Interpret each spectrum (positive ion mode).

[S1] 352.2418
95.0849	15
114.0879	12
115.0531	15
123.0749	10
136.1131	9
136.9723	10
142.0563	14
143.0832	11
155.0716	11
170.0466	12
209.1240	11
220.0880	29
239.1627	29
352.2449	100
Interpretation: The ion is C18H35NNaO4+. This ion alone may not settle the call. RT 9.8 min.

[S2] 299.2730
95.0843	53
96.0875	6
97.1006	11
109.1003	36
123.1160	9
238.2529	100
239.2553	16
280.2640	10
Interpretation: Likely formula C18H35NO2 ([M+H]+, ion C18H36NO2+). What was isolated is the M+1 isotope of that ion. RT 10.8 min.

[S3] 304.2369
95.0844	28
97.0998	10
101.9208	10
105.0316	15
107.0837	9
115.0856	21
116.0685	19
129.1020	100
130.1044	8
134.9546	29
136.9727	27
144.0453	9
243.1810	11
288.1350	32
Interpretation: By mass alone: 115.0856 C5H11N2O+, 97.0998 C7H13+. RT 7.7 min.

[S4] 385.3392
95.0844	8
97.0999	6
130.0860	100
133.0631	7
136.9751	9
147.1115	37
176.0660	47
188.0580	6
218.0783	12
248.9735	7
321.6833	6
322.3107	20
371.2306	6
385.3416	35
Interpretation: Ion formula probably C22H45N2O3+. RT 10.2 min.
Structure candidates for C22H44N2O3 [M+H]+, most likely first: 2-amino-6-(hexadecanoylamino)hexanoic acid, CCCCCCCCCCCCCCCC(=O)NCCCCC(N)C(=O)O, p=0.19; Lys-C16:0, CCCCCCCCCCCCCCCC(=O)NC(CCCCN)C(=O)O, p=0.05; something else, p=0.76
Peaks: 95.0844 C7H11+; 97.0999 C7H13+; 130.0860 C6H12NO2+; 133.0631 C9H9O+; 147.1115 C6H15N2O2+; 322.3107 C21H40NO+; 385.3416 C22H45N2O3+ precursor

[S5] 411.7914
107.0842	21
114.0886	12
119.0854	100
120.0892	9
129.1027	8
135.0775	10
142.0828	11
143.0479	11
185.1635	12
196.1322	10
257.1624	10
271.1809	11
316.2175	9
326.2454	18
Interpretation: No confident match or formula. RT 8.9 min.

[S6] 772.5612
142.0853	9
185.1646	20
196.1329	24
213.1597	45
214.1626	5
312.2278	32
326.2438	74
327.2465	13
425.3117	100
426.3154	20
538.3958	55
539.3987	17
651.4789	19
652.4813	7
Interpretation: [M+H]+ of C42H73N7O6; a weak lead is CNC(C(=O)NC(C(=O)N(C)C(C(=O)NC(C(=O)N(C)C(C(=O)N(C)C(C(=O)NCCc1ccccc1)C(C)C)C(C)C)C(C)C)C(C)C)C(C)C)C(C)C or something close to it. Likely class: Carboxylic acids and derivatives. RT 8.2 min.
Structure candidates for C42H73N7O6 [M+H]+, most likely first: CNC(C(=O)NC(C(=O)N(C)C(C(=O)NC(C(=O)N(C)C(C(=O)N(C)C(C(=O)NCCc1ccccc1)C(C)C)C(C)C)C(C)C)C(C)C)C(C)C)C(C)C, p=0.15; CC(C)C(N)C(=O)N(C)C(C(=O)NC(C(=O)N(C)C(C(=O)N(C)C(C(=O)N(C)C(C(=O)NCCc1ccccc1)C(C)C)C(C)C)C(C)C)C(C)C)C(C)C (in silico), p=0.05; something else, p=0.80
Peaks: 142.0853 C7H12NO2+; 185.1646 C10H21N2O+; 196.1329 C11H18NO2+; 213.1597 C11H21N2O2+

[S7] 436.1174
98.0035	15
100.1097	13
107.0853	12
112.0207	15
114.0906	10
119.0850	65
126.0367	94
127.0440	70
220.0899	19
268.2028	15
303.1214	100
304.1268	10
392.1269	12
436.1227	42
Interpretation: Losses from the precursor: CO2 to 392.1269. By mass alone: 100.1097 C6H14N+. RT 9.0 min.

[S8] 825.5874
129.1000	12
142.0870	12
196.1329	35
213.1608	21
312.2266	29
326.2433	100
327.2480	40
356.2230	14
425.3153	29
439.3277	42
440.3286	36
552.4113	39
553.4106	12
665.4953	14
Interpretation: By mass alone: 142.0870 C7H12NO2+. RT 8.4 min.

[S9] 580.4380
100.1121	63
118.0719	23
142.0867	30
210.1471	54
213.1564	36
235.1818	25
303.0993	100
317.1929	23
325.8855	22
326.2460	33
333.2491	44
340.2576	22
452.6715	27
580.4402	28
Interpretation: By mass alone: 100.1121 C6H14N+. RT 8.5 min.

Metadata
Sample origin: Photorhabdus or Xenorhabdus
Mass spectrometer: impact
Preparation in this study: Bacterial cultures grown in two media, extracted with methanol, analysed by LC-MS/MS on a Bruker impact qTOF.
Method: Bruker impact qTOF LC-MS/MS
Material: bacterial culture extract
Extract: methanol
Project: PhotoXeno Thai screen
